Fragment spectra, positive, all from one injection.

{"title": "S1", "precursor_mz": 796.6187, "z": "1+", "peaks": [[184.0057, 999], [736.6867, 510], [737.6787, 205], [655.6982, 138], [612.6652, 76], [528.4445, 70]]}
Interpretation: Best ion formula, uncertain: C46H87NO7P+. This scan alone may not settle the call. Observed at 61.8 min.

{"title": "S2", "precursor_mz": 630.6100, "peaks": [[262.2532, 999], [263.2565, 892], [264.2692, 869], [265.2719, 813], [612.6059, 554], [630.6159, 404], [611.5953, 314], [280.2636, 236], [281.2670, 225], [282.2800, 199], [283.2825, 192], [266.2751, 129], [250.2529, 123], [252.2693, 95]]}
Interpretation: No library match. No confident formula. Observed at 62.1 min.

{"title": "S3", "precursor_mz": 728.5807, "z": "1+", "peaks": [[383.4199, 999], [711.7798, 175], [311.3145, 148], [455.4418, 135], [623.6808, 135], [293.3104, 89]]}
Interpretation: Ion formula C45H78NO6+; adduct and structure open. This scan alone may not settle the call. Much of the strong signal is not assigned to this ion. Observed at 62.7 min.

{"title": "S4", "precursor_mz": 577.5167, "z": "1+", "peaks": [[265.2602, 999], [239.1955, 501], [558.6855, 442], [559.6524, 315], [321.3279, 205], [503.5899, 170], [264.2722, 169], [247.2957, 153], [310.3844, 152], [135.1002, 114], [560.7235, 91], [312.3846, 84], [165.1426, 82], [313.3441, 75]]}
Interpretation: Ion formula C37H69O4+; adduct and structure open. This scan alone may not settle the call. Much of the strong signal is not assigned to this ion. Observed at 62.8 min.

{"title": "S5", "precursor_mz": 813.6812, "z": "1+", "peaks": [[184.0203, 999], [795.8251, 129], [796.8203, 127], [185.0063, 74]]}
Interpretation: Best ion formula, uncertain: C47H94N2O6P+. This ion alone may not settle the call. Observed at 62.8 min.

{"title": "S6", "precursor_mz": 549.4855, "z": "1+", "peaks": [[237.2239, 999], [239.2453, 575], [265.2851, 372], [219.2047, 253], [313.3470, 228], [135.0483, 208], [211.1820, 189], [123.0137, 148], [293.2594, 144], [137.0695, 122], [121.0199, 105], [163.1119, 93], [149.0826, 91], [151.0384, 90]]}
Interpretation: Best ion formula, uncertain: C35H65O4+. Much of the strong signal is not assigned to this ion. Observed at 63.1 min.

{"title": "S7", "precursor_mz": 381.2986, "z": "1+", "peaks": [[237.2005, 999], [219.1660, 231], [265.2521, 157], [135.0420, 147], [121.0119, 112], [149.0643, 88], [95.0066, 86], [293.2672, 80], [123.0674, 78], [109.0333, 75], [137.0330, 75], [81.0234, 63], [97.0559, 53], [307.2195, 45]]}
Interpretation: Ion formula C23H41O4+; adduct and structure open. This scan alone may not settle the call. Much of the strong signal is not assigned to this ion. Observed at 63.1 min.

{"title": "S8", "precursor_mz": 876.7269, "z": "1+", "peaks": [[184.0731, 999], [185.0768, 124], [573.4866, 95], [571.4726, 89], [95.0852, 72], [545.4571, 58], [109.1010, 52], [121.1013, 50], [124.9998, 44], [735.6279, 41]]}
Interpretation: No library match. No confident formula. By mass alone: 121.1013 C9H13+, 109.1010 C8H13+, 95.0852 C7H11+. Observed at 63.1 min.

{"title": "S9", "precursor_mz": 926.7419, "z": "1+", "peaks": [[908.7334, 999, "C57H98NO7+ (loss of H2O)"], [577.5184, 448, "C37H69O4+"], [314.2113, 176, "C20H28NO2+"], [332.2220, 162, "C20H30NO3+"], [926.7356, 138, "precursor"], [644.4884, 122, "C39H66NO6+"], [670.5041, 110, "C41H68NO6+"], [770.6279, 98, "C48H84NO6+"], [880.7378, 76, "C56H98NO6+ (loss of CH2O2)"], [339.2889, 75, "C21H39O3+"], [890.7235, 70, "C57H96NO6+ (loss of 2 H2O)"], [313.2736, 69, "C19H37O3+"], [652.4937, 62, "C41H66NO5+"], [626.4780, 54, "C39H64NO5+"]]}
Interpretation: Best ion formula, uncertain: C57H100NO8+. (p = 0.79). Observed at 63.3 min.

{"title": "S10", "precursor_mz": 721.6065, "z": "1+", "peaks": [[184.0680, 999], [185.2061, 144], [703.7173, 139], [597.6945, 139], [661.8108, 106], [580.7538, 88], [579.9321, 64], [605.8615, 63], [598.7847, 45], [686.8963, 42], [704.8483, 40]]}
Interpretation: Best ion formula, uncertain: C43H81N2O6+. This ion alone may not settle the call. (p = 0.75). Observed at 63.4 min.

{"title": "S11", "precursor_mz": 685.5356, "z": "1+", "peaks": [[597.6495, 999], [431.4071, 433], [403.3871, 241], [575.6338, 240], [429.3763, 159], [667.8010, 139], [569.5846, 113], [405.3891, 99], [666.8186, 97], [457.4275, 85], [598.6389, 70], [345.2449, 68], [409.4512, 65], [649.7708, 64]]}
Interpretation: Ion formula C41H74NaO6+; adduct and structure open. This scan alone may not settle the call. Observed at 63.5 min.

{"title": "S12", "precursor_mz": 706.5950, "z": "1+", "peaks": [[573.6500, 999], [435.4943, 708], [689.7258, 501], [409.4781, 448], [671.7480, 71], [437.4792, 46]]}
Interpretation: Ion formula C43H80NO6+; adduct and structure open. This scan alone may not settle the call. Much of the strong signal is not assigned to this ion. Observed at 63.6 min.

{"title": "S13", "precursor_mz": 407.3138, "z": "1+", "peaks": [[407.3155, 999, "precursor"], [95.0852, 356, "C7H11+"], [263.2368, 319, "C18H31O+"], [109.1010, 257, "C8H13+"], [123.1167, 177, "C9H15+"], [121.1011, 117, "C9H13+"], [245.2262, 94, "C18H29+"], [137.1324, 92, "C10H17+"], [135.1167, 91, "C10H15+"], [93.0695, 85, "C7H9+"], [161.1325, 85, "C12H17+"], [133.1012, 83, "C10H13+"], [147.1167, 79, "C11H15+"], [163.1480, 78, "C12H19+"]]}
Interpretation: Best ion formula, uncertain: C25H43O4+. Observed at 63.6 min.

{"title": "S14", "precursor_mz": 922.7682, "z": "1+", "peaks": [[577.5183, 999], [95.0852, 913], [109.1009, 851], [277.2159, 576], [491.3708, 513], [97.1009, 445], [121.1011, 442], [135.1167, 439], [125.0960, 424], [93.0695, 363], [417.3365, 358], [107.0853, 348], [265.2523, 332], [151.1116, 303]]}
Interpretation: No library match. No confident formula. By mass alone: 151.1116 C10H15O+, 135.1167 C10H15+, 121.1011 C9H13+, 109.1009 C8H13+, 107.0853 C8H11+, 97.1009 C7H13+, 95.0852 C7H11+, 93.0695 C7H9+. Observed at 63.9 min.

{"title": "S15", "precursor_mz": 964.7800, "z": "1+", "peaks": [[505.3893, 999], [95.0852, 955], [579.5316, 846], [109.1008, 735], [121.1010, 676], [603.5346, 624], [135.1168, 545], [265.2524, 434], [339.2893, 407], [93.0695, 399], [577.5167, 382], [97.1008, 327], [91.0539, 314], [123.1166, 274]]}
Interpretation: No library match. No confident formula. By mass alone: 135.1168 C10H15+, 123.1166 C9H15+, 121.1010 C9H13+, 109.1008 C8H13+, 97.1008 C7H13+, 95.0852 C7H11+, 93.0695 C7H9+, 91.0539 C7H7+. Observed at 63.9 min.

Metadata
Sample origin: Papio anubis
Instrument: LTQ Orbitrap Velos (Thermo Scientific)
Material: fetal cardiac tissue
Data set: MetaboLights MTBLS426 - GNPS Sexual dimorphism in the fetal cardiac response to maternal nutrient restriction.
Tags: Papio anubis
